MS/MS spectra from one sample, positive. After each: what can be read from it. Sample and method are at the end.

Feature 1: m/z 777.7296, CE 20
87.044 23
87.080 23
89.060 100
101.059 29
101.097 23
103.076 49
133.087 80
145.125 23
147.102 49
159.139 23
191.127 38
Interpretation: Fragments with one fitting formula: 89.060 C4H9O2+, 87.044 C4H7O2+. Commonly read as 89.060 (polyethylene glycol unit), though other structures fit. No formula scored well. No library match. The spectrum may be mixed. Eluted at 215 s.

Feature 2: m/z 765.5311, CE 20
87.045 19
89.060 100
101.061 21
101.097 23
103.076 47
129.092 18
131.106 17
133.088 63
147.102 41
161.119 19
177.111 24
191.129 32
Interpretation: Fragments with one fitting formula: 89.060 C4H9O2+, 87.045 C4H7O2+. Commonly read as 89.060 (polyethylene glycol unit), though other structures fit. No formula scored well. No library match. The spectrum may be mixed. Eluted at 218 s.

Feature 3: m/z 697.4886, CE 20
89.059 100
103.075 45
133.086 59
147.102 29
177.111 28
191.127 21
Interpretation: Fragments with one fitting formula: 89.059 C4H9O2+. Commonly read as 89.059 (polyethylene glycol unit), though other structures fit. Formula candidates: C39H69O10+ 0.29. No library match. The spectrum may be mixed. Eluted at 221 s.

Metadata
Organism: Homo sapiens
MS platform: Bruker Impact II QqTOF
Method: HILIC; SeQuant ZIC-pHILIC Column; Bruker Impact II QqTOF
Clinical group: compensated NAFLD-related cirrhosis
Material: serum
Sample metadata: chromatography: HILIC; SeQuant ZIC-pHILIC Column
Dataset: Cirrhosis-related metabolomics study
Repository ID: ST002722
